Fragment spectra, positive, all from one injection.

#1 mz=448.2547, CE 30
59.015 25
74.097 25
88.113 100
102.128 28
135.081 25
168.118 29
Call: Low-mass fragments fit 102.128 C6H16N+, 88.113 C5H14N+, 74.097 C4H12N+. Formula candidates: C21H38NO9+ (score 0.69, explains 71%). The spectrum may be mixed. tR 270 s.

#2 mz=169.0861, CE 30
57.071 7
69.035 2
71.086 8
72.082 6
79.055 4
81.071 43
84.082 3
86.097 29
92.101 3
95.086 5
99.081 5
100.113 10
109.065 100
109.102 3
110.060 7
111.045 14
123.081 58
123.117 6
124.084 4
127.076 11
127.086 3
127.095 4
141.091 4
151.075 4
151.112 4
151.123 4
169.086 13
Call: Mass differences fit CH2O2 to 123.081, C2H4O2 to 109.065. Low-mass fragments fit 111.045 C6H7O2+, 109.065 C7H9O+, 95.086 C7H11+, 81.071 C6H9+, 71.086 C5H11+, 57.071 C4H9+. The spectrum may be mixed. tR 274 s.

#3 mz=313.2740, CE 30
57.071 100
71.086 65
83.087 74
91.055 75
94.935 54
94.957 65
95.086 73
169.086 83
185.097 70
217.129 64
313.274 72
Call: Ion formula probably C19H37O3+. The spectrum may be mixed. tR 272 s.
Annotated peaks: 57.071 C4H9+; 71.086 C5H11+; 83.087 C6H11+; 91.055 C7H7+; 95.086 C7H11+; 313.274 precursor
Structure candidates for C19H36O3 [M+H]+, most likely first: Octadecanoic acid, 8-oxo-, methyl ester, CCCCCCCCCCC(=O)CCCCCCC(=O)OC (14%); something else (86%)

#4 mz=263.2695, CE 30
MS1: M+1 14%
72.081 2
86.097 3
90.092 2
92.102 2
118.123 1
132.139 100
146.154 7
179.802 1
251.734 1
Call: The ion at 132.139 would be the monomer if this is a proton-bound dimer. Low-mass fragments fit 146.154 C8H20NO+, 132.139 C7H18NO+. tR 273 s.

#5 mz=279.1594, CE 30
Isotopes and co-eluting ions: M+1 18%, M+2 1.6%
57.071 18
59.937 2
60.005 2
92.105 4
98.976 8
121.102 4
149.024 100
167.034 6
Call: [M+H]+ of C16H22O4; best candidate, uncertain: MEHP, CCCCC(CC)COC(=O)c1ccccc1C(=O)O. Likely class: Benzene and substituted derivatives. tR 270 s.
Annotated peaks: 57.071 C4H9+; 149.024 C8H5O3+; 167.034 C8H7O4+
Structure candidates for C16H22O4 [M+H]+, most likely first: MEHP, CCCCC(CC)COC(=O)c1ccccc1C(=O)O (54%); Dibutyl phthalate, CCCCOC(=O)c1ccccc1C(=O)OCCCC (8%); Octyl hydrogen phthalate, CCCCCCCCOC(=O)c1ccccc1C(=O)O (6%); Diisobutyl phthalate, CC(C)COC(=O)c1ccccc1C(=O)OCC(C)C (4%); something else (28%)

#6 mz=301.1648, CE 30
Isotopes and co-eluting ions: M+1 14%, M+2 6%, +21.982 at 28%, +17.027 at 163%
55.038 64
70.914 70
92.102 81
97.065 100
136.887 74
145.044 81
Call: Ion formula probably C15H25O6+. Another ion of the same compound would help confirm this. Some main peaks are unassigned, so the spectrum may be mixed. tR 272 s.

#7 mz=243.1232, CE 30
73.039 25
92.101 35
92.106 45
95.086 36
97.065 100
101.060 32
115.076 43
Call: Ion formula probably C12H19O5+. Another ion of the same compound would help confirm this. The spectrum may be mixed. tR 269 s.
Annotated peaks: 95.086 C7H11+; 97.065 C6H9O+; 101.060 C5H9O2+; 115.076 C6H11O2+

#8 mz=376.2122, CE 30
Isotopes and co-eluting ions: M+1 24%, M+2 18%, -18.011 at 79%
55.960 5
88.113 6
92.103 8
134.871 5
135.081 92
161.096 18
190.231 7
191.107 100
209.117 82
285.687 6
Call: Likely Bisphenol A (2,3-dihydroxypropyl) glycidyl ether, CC(C)(c1ccc(OCC(O)CO)cc1)c1ccc(OCC2CO2)cc1 (C21H26O5, [M+NH4]+). Likely class: Benzene and substituted derivatives. tR 271 s.
Annotated peaks: 135.081 C9H11O+; 161.096 C11H13O+; 191.107 C12H15O2+
Structure candidates for C21H26O5 [M+NH4]+, most likely first: Bisphenol A (2,3-dihydroxypropyl) glycidyl ether, CC(C)(c1ccc(OCC(O)CO)cc1)c1ccc(OCC2CO2)cc1 (88%); something else (12%)

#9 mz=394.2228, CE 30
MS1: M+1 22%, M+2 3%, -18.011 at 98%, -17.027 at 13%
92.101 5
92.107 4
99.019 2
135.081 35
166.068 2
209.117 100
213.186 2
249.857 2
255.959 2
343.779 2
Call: [M+NH4]+ of C21H28O6; best candidate, uncertain: Bisphenol A bis(2,3-dihydroxypropyl) ether, CC(C)(c1ccc(OCC(O)CO)cc1)c1ccc(OCC(O)CO)cc1. Likely class: Benzene and substituted derivatives. tR 273 s.
Annotated peaks: 135.081 C9H11O+; 209.117 C12H17O3+
Structure candidates for C21H28O6 [M+NH4]+, most likely first: Bisphenol A bis(2,3-dihydroxypropyl) ether, CC(C)(c1ccc(OCC(O)CO)cc1)c1ccc(OCC(O)CO)cc1 (54%); something else (46%)

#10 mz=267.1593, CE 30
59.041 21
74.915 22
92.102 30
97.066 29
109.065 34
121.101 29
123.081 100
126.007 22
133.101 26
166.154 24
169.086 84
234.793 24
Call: Ion formula probably C15H23O4+. The spectrum may be mixed. tR 271 s.
Annotated peaks: 97.066 C6H9O+; 109.065 C7H9O+; 121.101 C9H13+; 123.081 C8H11O+; 133.101 C10H13+; 169.086 C9H13O3+ (loss of C6H10O)

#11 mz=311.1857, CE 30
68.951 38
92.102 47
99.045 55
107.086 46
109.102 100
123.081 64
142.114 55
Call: Ion formula probably C17H27O5+. A better scan would help confirm this. The spectrum may be mixed. tR 269 s.
Annotated peaks: 99.045 C5H7O2+; 107.086 C8H11+; 109.102 C8H13+; 123.081 C8H11O+

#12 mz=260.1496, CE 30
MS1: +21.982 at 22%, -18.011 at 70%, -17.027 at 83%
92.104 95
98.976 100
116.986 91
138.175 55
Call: Ion formula probably C12H22NO5+. A better scan would help confirm this. Some main peaks are unassigned, so the spectrum may be mixed. tR 271 s.

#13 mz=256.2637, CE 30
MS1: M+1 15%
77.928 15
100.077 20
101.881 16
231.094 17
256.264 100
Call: Ion formula probably C16H34NO+. tR 268 s.

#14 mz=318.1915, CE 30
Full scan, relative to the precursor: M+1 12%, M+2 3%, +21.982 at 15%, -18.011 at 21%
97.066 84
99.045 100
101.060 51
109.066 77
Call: Ion formula probably C15H28NO6+. A better scan would help confirm this. tR 269 s.
Annotated peaks: 97.066 C6H9O+; 99.045 C5H7O2+; 101.060 C5H9O2+; 109.066 C7H9O+

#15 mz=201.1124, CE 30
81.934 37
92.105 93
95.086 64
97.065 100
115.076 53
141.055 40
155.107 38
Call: Ion formula probably C10H17O4+. The spectrum may be mixed. tR 272 s.
Annotated peaks: 95.086 C7H11+; 97.065 C6H9O+; 115.076 C6H11O2+ (loss of C4H6O2); 141.055 C7H9O3+ (loss of C3H8O); 155.107 C9H15O2+ (loss of CH2O2)

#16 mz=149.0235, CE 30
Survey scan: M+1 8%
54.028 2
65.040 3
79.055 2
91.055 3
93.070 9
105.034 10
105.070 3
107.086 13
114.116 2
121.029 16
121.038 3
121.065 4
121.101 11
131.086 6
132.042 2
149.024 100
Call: Composition C8H5O3+; not identified further. Possibly formed in the source. tR 274 s.

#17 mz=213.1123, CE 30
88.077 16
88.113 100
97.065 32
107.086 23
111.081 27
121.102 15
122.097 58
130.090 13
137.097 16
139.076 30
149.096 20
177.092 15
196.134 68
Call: Ion formula probably C11H17O4+. This spectrum alone may not be enough to confirm it. Some main peaks are unassigned, so the spectrum may be mixed. The spectrum may be mixed. tR 272 s.

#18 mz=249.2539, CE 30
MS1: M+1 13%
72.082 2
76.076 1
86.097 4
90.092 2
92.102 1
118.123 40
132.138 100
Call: Low-mass fragments fit 132.138 C7H18NO+, 118.123 C6H16NO+. tR 270 s.

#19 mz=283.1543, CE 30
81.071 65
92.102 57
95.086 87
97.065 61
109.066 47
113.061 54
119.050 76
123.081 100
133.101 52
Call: Ion formula probably C15H23O5+. The spectrum may be mixed. tR 271 s.
Annotated peaks: 81.071 C6H9+; 95.086 C7H11+; 97.065 C6H9O+; 109.066 C7H9O+; 113.061 C6H9O2+; 119.050 C8H7O+; 123.081 C8H11O+; 133.101 C10H13+

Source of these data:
Organism: Homo sapiens
Acquired on: Thermo Q Exactive Orbitrap
Method: positive ion mode, C18 reversed phase
Extract: methanol
Strain: A375
Material: melanoma cells
Sample: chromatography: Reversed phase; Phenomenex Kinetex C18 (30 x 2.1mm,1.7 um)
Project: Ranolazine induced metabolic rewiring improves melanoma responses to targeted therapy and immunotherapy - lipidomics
